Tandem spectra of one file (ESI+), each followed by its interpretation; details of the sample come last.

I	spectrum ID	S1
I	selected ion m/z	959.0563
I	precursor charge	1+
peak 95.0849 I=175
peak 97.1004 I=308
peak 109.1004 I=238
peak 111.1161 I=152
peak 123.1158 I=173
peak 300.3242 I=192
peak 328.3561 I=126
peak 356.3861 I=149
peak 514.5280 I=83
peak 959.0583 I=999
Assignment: Low-mass fragments fit 123.1158 C9H15+, 111.1161 C8H15+, 109.1004 C8H13+, 97.1004 C7H13+, 95.0849 C7H11+. RT 76.3 min.

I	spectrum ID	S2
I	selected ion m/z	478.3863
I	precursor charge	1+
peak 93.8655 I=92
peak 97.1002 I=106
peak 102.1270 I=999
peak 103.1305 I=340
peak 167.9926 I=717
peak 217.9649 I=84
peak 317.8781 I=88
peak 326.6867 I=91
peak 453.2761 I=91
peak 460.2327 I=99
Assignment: Low-mass fragments fit 102.1270 C6H16N+, 97.1002 C7H13+. RT 76.0 min.

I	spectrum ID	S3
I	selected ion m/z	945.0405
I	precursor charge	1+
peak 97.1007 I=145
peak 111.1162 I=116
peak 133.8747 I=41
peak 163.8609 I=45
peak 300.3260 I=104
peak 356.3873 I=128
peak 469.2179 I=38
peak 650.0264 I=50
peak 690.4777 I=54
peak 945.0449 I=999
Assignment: Low-mass fragments fit 111.1162 C8H15+, 97.1007 C7H13+. RT 76.9 min.

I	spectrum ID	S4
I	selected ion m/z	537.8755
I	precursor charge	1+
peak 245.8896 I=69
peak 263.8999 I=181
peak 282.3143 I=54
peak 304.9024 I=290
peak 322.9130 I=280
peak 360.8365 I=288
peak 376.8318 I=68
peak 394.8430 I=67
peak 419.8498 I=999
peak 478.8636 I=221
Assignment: Likely inorganic or metal-containing ion. Confidence 0.80. RT 79.5 min.

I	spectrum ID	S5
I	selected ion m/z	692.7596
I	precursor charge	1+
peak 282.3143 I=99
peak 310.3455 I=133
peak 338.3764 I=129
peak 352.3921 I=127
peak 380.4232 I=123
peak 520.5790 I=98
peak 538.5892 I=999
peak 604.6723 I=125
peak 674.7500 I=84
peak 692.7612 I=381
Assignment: Likely inorganic or metal-containing ion. A better scan would help confirm this. Confidence 0.78. RT 77.8 min.

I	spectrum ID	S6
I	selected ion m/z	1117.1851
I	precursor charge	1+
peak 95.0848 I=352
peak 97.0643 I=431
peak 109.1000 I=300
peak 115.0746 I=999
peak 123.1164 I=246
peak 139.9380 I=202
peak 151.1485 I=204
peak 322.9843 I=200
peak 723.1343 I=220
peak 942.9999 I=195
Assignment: Low-mass fragments fit 123.1164 C9H15+, 109.1000 C8H13+, 95.0848 C7H11+. RT 76.6 min.

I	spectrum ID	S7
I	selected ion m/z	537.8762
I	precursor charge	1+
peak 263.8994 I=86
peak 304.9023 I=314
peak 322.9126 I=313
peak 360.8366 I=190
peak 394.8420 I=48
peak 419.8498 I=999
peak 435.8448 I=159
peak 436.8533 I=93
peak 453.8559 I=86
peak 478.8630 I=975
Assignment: Likely inorganic or metal-containing ion. Confidence 0.80. RT 80.6 min.

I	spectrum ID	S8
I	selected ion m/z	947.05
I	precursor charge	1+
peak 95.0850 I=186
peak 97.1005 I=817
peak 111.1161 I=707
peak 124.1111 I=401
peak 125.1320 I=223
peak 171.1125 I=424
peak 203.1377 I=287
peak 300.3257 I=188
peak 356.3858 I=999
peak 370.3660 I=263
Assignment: Low-mass fragments fit 125.1320 C9H17+, 124.1111 C8H14N+, 111.1161 C8H15+, 97.1005 C7H13+, 95.0850 C7H11+. RT 76.0 min.

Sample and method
Source: Homo sapiens
Acquired on: LTQ Orbitrap Velos
Time: 48 h
Treatment: icMERS-CoV infection
Extract: MPLEx chloroform phase (lipids)
Method: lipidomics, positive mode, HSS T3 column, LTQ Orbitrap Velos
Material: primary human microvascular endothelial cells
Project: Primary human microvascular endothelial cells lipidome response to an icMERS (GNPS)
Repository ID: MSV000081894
